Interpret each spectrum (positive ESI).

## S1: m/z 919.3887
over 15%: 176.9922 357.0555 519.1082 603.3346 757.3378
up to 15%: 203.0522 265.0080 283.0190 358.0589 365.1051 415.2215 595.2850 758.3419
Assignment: Best ion formula, uncertain: C37H69NaO22P+. (p = 0.69). Eluted at 409 s.
Chance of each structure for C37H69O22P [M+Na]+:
- 0.25 LPIM2(16:0/0:0), CCCCCCCCCCCCCCCC(=O)OCC(O)COP(=O)(O)OC1C(OC2OC(CO)C(O)C(O)C2O)C(O)C(O)C(O)C1OC1OC(CO)C(O)C(O)C1O
- 0.75 not listed
Fragment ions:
- 757.3378 = C31H59NaO17P+ (loss of C6H10O5)
- 595.2850 = C25H49NaO12P+
- 265.0080 = C6H11NaO8P+
- 203.0522 = C6H12NaO6+
- 176.9922 = C3H7NaO5P+

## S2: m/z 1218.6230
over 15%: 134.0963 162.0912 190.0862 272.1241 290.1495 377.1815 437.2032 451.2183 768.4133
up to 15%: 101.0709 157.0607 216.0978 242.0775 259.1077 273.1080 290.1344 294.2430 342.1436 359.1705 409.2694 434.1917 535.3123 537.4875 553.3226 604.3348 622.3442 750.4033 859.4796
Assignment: Best ion formula, uncertain: C56H88N11O19+. (p = 0.56). Eluted at 410 s.
Fragment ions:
- 294.2430 = C18H32NO2+
- 290.1495 = C15H20N3O3+
- 259.1077 = C14H15N2O3+
- 216.0978 = C8H14N3O4+
- 190.0862 = C11H12NO2+
- 162.0912 = C10H12NO+
- 157.0607 = C6H9N2O3+
- 134.0963 = C9H12N+
- 101.0709 = C4H9N2O+

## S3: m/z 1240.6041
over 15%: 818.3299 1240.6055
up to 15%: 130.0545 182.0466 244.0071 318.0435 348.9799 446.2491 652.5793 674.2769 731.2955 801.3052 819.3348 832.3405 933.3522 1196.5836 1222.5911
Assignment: [M+Na]+ of C56H87N11O19; a weak lead is CCC(C)CCCCCCCCCCC(=O)NC1C(=O)NC(CC(=O)O)C(=O)NC(C(O)CC(N)=O)C(=O)NC(CO)C(=O)N(C)C(CC(N)=O)C(=O)N(C)C(Cc2ccccc2)C(=O)NC(CCC(N)=O)C(=O)NC(CCC(=O)O)C(=O)OC1C or something close to it. This ion alone may not settle the call. (p = 0.51). Eluted at 412 s.
Fragment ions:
- 1240.6055 = C56H87N11NaO19+ precursor
- 1222.5911 = C56H85N11NaO18+ (loss of H2O)

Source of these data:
Species: Streptomyces sp.
MS platform: Q Exactive
Study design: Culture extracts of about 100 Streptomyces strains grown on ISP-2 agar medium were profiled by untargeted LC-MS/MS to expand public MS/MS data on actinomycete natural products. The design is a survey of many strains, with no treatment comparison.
Medium: ISP-2 agar
Method: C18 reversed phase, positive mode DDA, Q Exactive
Time: 14 days
Material: culture extract
Extract: methanol
Project: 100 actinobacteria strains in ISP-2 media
